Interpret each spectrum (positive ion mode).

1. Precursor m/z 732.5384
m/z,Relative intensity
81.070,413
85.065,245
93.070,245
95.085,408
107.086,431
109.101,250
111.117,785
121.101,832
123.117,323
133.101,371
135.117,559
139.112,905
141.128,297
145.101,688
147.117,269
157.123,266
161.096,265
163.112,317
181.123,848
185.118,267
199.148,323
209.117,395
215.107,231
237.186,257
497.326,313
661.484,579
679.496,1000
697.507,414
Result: Fragments with one fitting formula: 163.112 C11H15O+, 157.123 C9H17O2+, 147.117 C11H15+, 145.101 C11H13+, 141.128 C9H17O+, 135.117 C10H15+, 133.101 C10H13+, 123.117 C9H15+, 111.117 C8H15+, 109.101 C8H13+, 107.086 C8H11+, 95.085 C7H11+, 93.070 C7H9+, 85.065 C5H9O+, 81.070 C6H9+. Formula candidates: C43H74NO8+ 0.26; C50H70NO3+ 0.13. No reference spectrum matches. Retention time: 356 s.

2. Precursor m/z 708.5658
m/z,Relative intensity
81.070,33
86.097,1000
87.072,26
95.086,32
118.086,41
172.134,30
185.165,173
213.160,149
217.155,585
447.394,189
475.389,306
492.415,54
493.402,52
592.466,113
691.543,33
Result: Fragments with one fitting formula: 86.097 C5H12N+. Possible markers: 86.097 (leucine or isoleucine immonium). Formula candidates: C44H74N3O4+ 0.22. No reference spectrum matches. Retention time: 357 s.

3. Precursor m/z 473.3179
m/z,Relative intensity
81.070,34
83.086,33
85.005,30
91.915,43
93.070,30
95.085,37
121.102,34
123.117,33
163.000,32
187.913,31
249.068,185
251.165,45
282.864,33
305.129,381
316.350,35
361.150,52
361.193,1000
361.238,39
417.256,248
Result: Likely formula C29H45O3P ([M+H]+, ion C29H46O3P+). Retention time: 357 s.
Ranked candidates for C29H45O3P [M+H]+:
  CC(C)(C)c1ccc(OP(C)(=O)Oc2ccc(C(C)(C)C)cc2C(C)(C)C)c(C(C)(C)C)c1 0.25
  bis(2,4-ditert-butylphenyl) methyl phosphite, COP(Oc1ccc(C(C)(C)C)cc1C(C)(C)C)Oc1ccc(C(C)(C)C)cc1C(C)(C)C 0.14
  Cc1cc(C(C)(C)C)c(OP(O)Oc2ccc(C(C)(C)C)cc2C(C)(C)C)c(C(C)(C)C)c1 0.11
  not listed 0.50
Assigned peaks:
  417.256 C25H38O3P+ loss of C4H8
  361.193 C21H30O3P+
  305.129 C17H22O3P+
  249.068 C13H14O3P+

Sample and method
Organisms in the study include: Pseudomonas, Bacillus, Melon
MS platform: Q Exactive
Run details: material: soil; treatment: Pseudomonas 1606
Project: bacterized plants
